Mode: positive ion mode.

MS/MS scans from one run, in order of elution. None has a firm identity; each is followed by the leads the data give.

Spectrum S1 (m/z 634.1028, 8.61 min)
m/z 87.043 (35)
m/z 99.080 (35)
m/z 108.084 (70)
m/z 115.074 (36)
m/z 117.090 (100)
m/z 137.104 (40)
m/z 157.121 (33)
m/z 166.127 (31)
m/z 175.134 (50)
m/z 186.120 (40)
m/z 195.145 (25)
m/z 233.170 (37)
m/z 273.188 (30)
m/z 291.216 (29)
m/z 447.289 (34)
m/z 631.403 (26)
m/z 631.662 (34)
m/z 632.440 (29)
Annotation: Low-mass fragments fit 99.080 C6H11O+, 87.043 C4H7O2+.

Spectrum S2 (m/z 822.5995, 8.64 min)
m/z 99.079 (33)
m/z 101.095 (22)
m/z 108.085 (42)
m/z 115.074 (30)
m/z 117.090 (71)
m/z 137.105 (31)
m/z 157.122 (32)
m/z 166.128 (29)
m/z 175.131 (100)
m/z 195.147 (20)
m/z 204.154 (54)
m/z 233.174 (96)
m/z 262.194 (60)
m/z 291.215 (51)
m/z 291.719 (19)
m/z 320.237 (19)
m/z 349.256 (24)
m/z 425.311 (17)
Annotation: Ion formula probably C47H85NO8P+. This scan alone may not settle the call.

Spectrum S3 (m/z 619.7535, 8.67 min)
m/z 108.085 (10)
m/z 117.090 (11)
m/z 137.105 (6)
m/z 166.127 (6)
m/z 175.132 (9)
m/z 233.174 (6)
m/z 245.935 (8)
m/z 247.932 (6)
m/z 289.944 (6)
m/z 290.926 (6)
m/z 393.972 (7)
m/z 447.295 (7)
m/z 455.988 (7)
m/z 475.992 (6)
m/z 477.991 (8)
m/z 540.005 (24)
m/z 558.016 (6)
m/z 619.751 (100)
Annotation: Reads as inorganic or metal-containing ion. This scan alone may not settle the call.

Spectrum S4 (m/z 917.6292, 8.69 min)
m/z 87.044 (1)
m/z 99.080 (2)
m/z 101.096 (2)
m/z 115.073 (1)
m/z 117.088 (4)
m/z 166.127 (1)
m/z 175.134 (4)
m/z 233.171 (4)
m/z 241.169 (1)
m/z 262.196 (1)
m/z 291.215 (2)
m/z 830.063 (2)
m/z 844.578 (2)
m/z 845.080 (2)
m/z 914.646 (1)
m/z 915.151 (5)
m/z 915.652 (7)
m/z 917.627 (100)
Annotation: Low-mass fragments fit 101.096 C6H13O+, 87.044 C4H7O2+.

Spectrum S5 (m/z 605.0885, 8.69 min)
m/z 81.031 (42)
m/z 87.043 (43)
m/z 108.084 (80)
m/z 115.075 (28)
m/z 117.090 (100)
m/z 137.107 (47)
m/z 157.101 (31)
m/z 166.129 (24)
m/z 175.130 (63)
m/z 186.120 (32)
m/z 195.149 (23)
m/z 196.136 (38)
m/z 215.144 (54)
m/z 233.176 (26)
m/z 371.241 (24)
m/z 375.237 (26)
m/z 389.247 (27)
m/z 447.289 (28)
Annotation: Low-mass fragments fit 157.101 C12H13+, 137.107 C8H13N2+.

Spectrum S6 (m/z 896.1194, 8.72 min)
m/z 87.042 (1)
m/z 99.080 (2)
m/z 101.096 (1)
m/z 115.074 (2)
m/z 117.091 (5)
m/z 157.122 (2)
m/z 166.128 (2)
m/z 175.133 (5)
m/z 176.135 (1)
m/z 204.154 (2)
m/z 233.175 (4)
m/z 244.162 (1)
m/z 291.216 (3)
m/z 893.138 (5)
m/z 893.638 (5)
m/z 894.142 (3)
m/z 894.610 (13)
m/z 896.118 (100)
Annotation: Low-mass fragments fit 157.122 C9H17O2+, 117.091 C6H13O2+, 99.080 C6H11O+.

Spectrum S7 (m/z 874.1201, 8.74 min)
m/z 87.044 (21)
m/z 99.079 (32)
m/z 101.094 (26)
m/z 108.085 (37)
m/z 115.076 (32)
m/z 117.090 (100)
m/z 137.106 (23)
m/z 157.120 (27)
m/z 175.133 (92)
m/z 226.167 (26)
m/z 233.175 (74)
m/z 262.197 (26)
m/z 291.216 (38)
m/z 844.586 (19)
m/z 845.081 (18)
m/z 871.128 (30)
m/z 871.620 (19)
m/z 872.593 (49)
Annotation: Low-mass fragments fit 115.076 C6H11O2+, 87.044 C4H7O2+.

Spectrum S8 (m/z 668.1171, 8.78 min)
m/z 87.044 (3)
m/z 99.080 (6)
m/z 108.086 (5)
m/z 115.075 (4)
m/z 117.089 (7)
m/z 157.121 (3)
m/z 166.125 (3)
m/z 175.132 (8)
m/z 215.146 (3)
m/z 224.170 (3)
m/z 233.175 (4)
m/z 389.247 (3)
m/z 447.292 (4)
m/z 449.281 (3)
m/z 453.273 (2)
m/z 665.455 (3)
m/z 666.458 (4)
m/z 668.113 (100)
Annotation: Low-mass fragments fit 115.075 C6H11O2+, 99.080 C6H11O+, 87.044 C4H7O2+.

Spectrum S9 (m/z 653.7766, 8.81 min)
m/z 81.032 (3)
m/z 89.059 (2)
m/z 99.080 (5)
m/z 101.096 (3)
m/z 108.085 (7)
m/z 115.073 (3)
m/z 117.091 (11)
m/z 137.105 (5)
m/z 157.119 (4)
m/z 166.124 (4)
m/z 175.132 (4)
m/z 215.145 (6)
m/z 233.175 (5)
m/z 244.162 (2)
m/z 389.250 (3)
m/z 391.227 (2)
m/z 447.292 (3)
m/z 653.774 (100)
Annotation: Low-mass fragments fit 101.096 C6H13O+, 89.059 C4H9O2+. Often a marker: 89.059 (polyethylene glycol unit); isomers are possible.

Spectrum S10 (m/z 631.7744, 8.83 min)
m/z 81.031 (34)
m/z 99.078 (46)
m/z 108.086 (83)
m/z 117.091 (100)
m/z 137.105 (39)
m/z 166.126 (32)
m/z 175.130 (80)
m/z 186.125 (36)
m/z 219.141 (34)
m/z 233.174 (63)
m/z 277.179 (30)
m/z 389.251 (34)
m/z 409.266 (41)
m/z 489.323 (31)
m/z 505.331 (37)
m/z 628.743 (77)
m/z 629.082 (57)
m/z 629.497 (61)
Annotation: Low-mass fragments fit 117.091 C6H13O2+.

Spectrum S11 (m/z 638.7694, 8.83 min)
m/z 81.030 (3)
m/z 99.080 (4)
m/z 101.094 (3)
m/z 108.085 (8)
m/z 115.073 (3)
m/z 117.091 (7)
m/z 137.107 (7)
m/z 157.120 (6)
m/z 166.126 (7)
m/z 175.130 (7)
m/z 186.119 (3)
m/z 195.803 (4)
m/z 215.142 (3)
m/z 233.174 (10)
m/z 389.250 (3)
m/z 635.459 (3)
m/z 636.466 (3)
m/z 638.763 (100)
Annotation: Low-mass fragments fit 137.107 C8H13N2+, 117.091 C6H13O2+.

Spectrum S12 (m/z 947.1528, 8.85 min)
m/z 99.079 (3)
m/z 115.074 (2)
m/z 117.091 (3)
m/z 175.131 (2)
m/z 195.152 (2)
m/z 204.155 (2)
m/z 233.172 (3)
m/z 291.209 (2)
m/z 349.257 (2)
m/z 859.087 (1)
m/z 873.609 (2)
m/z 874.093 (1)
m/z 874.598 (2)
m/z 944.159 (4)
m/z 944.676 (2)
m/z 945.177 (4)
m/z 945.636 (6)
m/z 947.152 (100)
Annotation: Low-mass fragments fit 117.091 C6H13O2+.

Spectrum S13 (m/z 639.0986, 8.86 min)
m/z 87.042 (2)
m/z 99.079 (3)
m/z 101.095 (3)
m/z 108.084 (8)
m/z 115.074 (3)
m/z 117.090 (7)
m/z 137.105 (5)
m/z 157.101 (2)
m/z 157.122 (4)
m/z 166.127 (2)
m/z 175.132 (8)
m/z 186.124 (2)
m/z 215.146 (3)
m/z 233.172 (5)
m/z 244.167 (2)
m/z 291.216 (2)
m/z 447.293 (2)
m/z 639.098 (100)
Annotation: Low-mass fragments fit 157.101 C12H13+.

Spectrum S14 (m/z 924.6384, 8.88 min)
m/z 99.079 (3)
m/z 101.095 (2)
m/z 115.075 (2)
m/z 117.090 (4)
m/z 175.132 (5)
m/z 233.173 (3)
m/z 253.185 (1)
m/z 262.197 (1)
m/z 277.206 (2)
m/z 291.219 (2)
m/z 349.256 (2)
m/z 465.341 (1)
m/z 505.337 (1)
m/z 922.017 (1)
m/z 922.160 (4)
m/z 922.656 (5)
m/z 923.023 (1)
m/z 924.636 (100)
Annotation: Low-mass fragments fit 115.075 C6H11O2+.

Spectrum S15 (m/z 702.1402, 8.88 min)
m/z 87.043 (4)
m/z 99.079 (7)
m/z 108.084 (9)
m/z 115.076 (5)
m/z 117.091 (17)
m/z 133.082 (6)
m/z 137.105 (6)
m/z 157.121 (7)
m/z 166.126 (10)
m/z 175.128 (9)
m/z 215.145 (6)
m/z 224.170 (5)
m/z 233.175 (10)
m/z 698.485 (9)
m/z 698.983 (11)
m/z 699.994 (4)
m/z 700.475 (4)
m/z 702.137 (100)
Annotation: Low-mass fragments fit 117.091 C6H13O2+, 115.076 C6H11O2+.
